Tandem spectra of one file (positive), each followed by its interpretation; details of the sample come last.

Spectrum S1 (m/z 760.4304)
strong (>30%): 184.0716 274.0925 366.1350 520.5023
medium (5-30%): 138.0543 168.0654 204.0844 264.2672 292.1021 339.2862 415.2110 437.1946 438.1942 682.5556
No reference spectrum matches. No formula scored well. Low-mass fragments fit 168.0654 C8H10NO3+. tR 6.1 min.

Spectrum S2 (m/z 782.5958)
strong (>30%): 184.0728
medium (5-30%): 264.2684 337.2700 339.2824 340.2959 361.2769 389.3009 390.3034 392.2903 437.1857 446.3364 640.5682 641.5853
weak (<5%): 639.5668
Ion formula probably C45H83NO7P+. tR 6.6 min.

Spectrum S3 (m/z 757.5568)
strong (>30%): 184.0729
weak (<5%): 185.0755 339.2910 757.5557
Likely the lipid PC 34:3 (C42H78NO8P, [M+H]+). The selected precursor is its M+1 isotope peak. (p = 0.71). tR 8.3 min.

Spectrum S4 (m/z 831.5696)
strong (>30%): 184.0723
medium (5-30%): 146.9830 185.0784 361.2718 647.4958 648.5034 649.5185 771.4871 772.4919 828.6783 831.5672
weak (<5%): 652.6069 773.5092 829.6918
Ion formula probably C46H82NNaO8P+. The selected precursor is its M+1 isotope peak. (p = 0.89). tR 12.1 min.

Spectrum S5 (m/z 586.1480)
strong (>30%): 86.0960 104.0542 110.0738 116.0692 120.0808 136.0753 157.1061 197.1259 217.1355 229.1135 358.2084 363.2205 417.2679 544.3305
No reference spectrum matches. No formula scored well. Low-mass fragments fit 136.0753 C8H10NO+, 120.0808 C8H10N+, 86.0960 C5H12N+. tR 13.5 min.

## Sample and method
Organism or sample type: Homo sapiens
Instrument: maXis
This injection: material: sputum; clinical group: cystic fibrosis; method: Bruker maXis Impact II, C18 reversed-phase LC-MS/MS; extract: ethyl acetate and methanol
Data set: Longitudinal CF Sputum Samples
Keywords: Cystic Fibrosis
